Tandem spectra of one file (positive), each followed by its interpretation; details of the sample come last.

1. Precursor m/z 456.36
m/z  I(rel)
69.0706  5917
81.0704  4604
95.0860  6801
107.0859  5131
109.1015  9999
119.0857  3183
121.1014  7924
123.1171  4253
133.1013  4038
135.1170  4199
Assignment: By mass alone: 119.0857 C9H11+, 109.1015 C8H13+, 107.0859 C8H11+, 95.0860 C7H11+, 81.0704 C6H9+, 69.0706 C5H9+. No confident formula. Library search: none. Elutes at 5.0 min.

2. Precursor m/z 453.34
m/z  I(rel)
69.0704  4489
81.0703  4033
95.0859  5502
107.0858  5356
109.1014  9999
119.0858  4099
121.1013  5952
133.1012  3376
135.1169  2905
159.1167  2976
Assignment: By mass alone: 159.1167 C12H15+, 119.0858 C9H11+, 109.1014 C8H13+, 107.0858 C8H11+, 95.0859 C7H11+, 81.0703 C6H9+, 69.0704 C5H9+. No confident formula. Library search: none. Elutes at 4.8 min.

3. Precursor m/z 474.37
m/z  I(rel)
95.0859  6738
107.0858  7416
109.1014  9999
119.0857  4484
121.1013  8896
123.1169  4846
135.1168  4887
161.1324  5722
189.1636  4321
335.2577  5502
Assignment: By mass alone: 161.1324 C12H17+, 119.0857 C9H11+, 109.1014 C8H13+, 107.0858 C8H11+, 95.0859 C7H11+. No confident formula. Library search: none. Elutes at 4.7 min.

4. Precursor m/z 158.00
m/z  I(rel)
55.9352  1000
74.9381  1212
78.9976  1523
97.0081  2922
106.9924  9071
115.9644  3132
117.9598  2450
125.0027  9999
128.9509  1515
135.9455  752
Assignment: Reads as inorganic or metal-containing ion. A better scan would help confirm this. Elutes at 5.0 min.

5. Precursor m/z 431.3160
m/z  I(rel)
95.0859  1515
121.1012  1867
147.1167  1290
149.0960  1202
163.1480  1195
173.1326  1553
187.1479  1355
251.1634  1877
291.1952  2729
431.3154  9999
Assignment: By mass alone: 173.1326 C13H17+, 163.1480 C12H19+, 95.0859 C7H11+. No confident formula. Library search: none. Elutes at 4.7 min.

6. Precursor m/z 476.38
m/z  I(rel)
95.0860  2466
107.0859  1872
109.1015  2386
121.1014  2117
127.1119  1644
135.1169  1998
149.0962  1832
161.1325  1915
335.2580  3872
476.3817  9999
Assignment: Tentative composition C30H51O4+. What was isolated is the M+1 isotope of that ion. Elutes at 5.0 min.

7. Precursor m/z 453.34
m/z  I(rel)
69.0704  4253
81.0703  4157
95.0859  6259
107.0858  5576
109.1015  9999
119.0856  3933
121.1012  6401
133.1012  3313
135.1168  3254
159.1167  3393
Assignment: By mass alone: 159.1167 C12H15+, 119.0856 C9H11+, 109.1015 C8H13+, 107.0858 C8H11+, 95.0859 C7H11+, 81.0703 C6H9+, 69.0704 C5H9+. No confident formula. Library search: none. Elutes at 4.7 min.

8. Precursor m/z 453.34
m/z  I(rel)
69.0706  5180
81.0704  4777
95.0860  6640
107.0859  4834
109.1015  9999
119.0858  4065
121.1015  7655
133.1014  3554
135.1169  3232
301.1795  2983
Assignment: By mass alone: 119.0858 C9H11+, 109.1015 C8H13+, 107.0859 C8H11+, 95.0860 C7H11+, 81.0704 C6H9+, 69.0706 C5H9+. No confident formula. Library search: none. Elutes at 4.9 min.

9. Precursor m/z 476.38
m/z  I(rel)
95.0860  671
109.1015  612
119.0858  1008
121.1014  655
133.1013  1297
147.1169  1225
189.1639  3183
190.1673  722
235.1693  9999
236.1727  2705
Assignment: Tentative composition C30H51O4+. Likely class: Prenol lipids. What was isolated is the M+1 isotope of that ion. Elutes at 4.9 min.

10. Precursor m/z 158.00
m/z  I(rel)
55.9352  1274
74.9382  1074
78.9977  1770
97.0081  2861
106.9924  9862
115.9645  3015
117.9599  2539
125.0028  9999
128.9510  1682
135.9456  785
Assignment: Reads as inorganic or metal-containing ion. A better scan would help confirm this. Elutes at 4.9 min.

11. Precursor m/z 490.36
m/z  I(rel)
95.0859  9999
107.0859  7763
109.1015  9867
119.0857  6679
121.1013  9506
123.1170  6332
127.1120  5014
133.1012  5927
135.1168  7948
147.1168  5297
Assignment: Tentative composition C30H49O5+. What was isolated is the M+1 isotope of that ion. Elutes at 4.9 min.

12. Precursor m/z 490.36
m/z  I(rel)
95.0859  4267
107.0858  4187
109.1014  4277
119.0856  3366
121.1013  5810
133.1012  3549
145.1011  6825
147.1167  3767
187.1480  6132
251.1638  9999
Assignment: Tentative composition C30H49O5+. What was isolated is the M+1 isotope of that ion. Elutes at 4.8 min.

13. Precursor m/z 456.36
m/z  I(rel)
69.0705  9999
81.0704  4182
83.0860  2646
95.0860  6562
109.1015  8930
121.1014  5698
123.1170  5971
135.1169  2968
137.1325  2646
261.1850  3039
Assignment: By mass alone: 137.1325 C10H17+, 109.1015 C8H13+, 95.0860 C7H11+, 83.0860 C6H11+, 81.0704 C6H9+, 69.0705 C5H9+. No confident formula. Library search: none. Elutes at 5.0 min.

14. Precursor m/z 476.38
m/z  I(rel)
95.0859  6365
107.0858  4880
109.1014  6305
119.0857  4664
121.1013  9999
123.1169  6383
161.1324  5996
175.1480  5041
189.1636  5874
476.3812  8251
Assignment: Tentative composition C30H51O4+. What was isolated is the M+1 isotope of that ion. Elutes at 4.7 min.

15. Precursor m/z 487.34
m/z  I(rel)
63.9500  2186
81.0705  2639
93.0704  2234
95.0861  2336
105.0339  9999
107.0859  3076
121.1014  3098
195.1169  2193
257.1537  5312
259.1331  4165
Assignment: By mass alone: 107.0859 C8H11+, 95.0861 C7H11+, 93.0704 C7H9+, 81.0705 C6H9+. No confident formula. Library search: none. Elutes at 4.9 min.

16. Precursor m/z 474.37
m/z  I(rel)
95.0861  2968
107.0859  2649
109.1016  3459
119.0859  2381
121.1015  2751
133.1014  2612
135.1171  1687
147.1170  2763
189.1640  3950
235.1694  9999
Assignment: By mass alone: 119.0859 C9H11+, 109.1016 C8H13+, 107.0859 C8H11+, 95.0861 C7H11+. No confident formula. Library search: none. Elutes at 4.9 min.

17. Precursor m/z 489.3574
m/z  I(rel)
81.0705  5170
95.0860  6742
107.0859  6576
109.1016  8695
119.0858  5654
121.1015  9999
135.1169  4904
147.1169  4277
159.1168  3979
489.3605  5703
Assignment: By mass alone: 159.1168 C12H15+, 119.0858 C9H11+, 109.1016 C8H13+, 107.0859 C8H11+, 95.0860 C7H11+, 81.0705 C6H9+. No confident formula. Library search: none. Elutes at 4.9 min.

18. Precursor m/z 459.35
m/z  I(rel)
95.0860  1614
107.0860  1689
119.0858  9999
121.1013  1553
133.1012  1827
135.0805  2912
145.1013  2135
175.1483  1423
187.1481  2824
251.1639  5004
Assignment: By mass alone: 145.1013 C11H13+, 119.0858 C9H11+, 107.0860 C8H11+, 95.0860 C7H11+. No confident formula. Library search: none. Elutes at 4.9 min.

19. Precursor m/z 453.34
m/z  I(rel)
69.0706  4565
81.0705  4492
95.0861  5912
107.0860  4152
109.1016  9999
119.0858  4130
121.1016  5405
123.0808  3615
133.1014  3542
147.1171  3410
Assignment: By mass alone: 123.0808 C8H11O+, 119.0858 C9H11+, 109.1016 C8H13+, 107.0860 C8H11+, 95.0861 C7H11+, 81.0705 C6H9+, 69.0706 C5H9+. No confident formula. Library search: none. Elutes at 5.0 min.

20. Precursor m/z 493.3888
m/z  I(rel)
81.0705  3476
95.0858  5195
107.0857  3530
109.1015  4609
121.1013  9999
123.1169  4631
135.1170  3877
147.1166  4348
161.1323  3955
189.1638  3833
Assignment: By mass alone: 161.1323 C12H17+, 109.1015 C8H13+, 107.0857 C8H11+, 95.0858 C7H11+, 81.0705 C6H9+. No confident formula. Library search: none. Elutes at 4.8 min.

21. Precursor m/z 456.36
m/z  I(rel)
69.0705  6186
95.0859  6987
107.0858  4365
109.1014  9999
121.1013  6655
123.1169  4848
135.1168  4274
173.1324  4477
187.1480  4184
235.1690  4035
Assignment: By mass alone: 173.1324 C13H17+, 109.1014 C8H13+, 107.0858 C8H11+, 95.0859 C7H11+, 69.0705 C5H9+. No confident formula. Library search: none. Elutes at 4.9 min.

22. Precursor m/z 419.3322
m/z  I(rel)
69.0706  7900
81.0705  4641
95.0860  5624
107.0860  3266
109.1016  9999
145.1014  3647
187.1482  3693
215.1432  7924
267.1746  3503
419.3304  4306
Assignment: By mass alone: 145.1014 C11H13+, 109.1016 C8H13+, 107.0860 C8H11+, 95.0860 C7H11+, 81.0705 C6H9+, 69.0706 C5H9+. No confident formula. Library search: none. Elutes at 4.9 min.

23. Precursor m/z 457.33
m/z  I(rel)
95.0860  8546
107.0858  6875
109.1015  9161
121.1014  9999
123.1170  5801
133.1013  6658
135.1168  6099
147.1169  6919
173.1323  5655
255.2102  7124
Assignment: By mass alone: 173.1323 C13H17+, 109.1015 C8H13+, 107.0858 C8H11+, 95.0860 C7H11+. No confident formula. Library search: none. Elutes at 4.7 min.

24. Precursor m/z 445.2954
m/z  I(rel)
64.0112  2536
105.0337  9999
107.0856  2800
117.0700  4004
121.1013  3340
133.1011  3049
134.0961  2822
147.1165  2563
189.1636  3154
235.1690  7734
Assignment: By mass alone: 134.0961 C9H12N+, 117.0700 C9H9+, 107.0856 C8H11+. No confident formula. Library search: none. Elutes at 4.8 min.

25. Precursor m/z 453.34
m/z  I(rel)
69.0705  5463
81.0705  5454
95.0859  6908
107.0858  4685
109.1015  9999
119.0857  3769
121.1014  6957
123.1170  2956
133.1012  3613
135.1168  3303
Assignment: By mass alone: 119.0857 C9H11+, 109.1015 C8H13+, 107.0858 C8H11+, 95.0859 C7H11+, 81.0705 C6H9+, 69.0705 C5H9+. No confident formula. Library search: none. Elutes at 5.0 min.

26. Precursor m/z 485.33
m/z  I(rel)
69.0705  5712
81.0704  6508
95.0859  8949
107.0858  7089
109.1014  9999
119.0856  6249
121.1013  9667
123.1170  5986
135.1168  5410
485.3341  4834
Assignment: By mass alone: 119.0856 C9H11+, 109.1014 C8H13+, 107.0858 C8H11+, 95.0859 C7H11+, 81.0704 C6H9+, 69.0705 C5H9+. No confident formula. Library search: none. Elutes at 4.8 min.

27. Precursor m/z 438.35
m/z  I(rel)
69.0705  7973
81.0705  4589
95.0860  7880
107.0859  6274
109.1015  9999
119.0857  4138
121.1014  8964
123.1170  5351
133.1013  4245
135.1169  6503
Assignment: By mass alone: 119.0857 C9H11+, 109.1015 C8H13+, 107.0859 C8H11+, 95.0860 C7H11+, 81.0705 C6H9+, 69.0705 C5H9+. No confident formula. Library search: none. Elutes at 4.7 min.

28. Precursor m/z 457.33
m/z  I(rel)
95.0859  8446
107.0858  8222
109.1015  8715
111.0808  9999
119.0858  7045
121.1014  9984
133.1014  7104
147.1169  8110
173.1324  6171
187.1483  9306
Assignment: By mass alone: 173.1324 C13H17+, 119.0858 C9H11+, 111.0808 C7H11O+, 109.1015 C8H13+, 107.0858 C8H11+, 95.0859 C7H11+. No confident formula. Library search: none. Elutes at 4.9 min.

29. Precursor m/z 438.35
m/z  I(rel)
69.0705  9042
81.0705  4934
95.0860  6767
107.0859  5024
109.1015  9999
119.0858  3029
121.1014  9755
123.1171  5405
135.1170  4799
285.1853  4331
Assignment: By mass alone: 119.0858 C9H11+, 109.1015 C8H13+, 107.0859 C8H11+, 95.0860 C7H11+, 81.0705 C6H9+, 69.0705 C5H9+. No confident formula. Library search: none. Elutes at 5.0 min.

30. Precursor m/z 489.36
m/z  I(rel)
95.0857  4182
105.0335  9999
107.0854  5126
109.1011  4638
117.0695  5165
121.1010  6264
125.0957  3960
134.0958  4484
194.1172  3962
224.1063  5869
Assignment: By mass alone: 117.0695 C9H9+, 109.1011 C8H13+, 107.0854 C8H11+, 95.0857 C7H11+. No confident formula. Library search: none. Elutes at 4.7 min.

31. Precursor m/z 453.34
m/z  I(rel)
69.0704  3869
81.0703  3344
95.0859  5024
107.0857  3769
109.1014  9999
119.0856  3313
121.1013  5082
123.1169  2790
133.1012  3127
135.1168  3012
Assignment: By mass alone: 119.0856 C9H11+, 109.1014 C8H13+, 107.0857 C8H11+, 95.0859 C7H11+, 81.0703 C6H9+, 69.0704 C5H9+. No confident formula. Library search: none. Elutes at 4.8 min.

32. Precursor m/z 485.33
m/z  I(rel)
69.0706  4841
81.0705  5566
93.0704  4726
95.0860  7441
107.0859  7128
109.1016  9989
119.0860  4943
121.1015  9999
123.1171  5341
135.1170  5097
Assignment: By mass alone: 119.0860 C9H11+, 109.1016 C8H13+, 107.0859 C8H11+, 95.0860 C7H11+, 93.0704 C7H9+, 81.0705 C6H9+, 69.0706 C5H9+. No confident formula. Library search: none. Elutes at 4.8 min.

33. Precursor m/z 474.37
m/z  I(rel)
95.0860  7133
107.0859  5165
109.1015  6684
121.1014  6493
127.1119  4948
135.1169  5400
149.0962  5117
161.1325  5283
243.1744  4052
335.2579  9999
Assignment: By mass alone: 161.1325 C12H17+, 127.1119 C8H15O+, 109.1015 C8H13+, 107.0859 C8H11+, 95.0860 C7H11+. No confident formula. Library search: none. Elutes at 5.0 min.

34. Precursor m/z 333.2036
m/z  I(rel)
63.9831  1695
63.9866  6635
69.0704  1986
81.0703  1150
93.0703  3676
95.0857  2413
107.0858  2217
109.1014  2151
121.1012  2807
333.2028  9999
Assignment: By mass alone: 109.1014 C8H13+, 107.0858 C8H11+, 95.0857 C7H11+, 93.0703 C7H9+, 81.0703 C6H9+, 69.0704 C5H9+. No confident formula. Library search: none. Elutes at 4.7 min.

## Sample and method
Organism or sample type: Euphorbiaceae
Mass spectrometer: Q-Exactive Plus
Preparation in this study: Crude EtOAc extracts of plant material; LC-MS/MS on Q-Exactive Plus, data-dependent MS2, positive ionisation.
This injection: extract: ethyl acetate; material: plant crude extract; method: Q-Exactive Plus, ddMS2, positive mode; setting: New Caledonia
Study: New Caledonian Euphorbiaceae part2
